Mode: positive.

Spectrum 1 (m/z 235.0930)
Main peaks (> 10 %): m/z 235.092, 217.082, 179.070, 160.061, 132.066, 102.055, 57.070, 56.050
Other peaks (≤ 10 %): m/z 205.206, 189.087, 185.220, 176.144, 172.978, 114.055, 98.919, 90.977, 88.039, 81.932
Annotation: Mass differences fit H2O to 217.082, C2H5NO2 to 160.061. Tentatively Ethylenediaminetriacetic acid, O=C(O)CNCCN(CC(=O)O)CC(=O)O (C8H14N2O6, [M+H]+). Eluted at 6.8 min.
Ranked candidates for C8H14N2O6 [M+H]+: Ethylenediaminetriacetic acid, O=C(O)CNCCN(CC(=O)O)CC(=O)O (0.64) | none of these (0.36)

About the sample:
Organism or sample type: Rattus norvegicus
MS platform: Q Exactive
Sex: male
Data set: Nicotine Feeding Response Metabolomics
Accession: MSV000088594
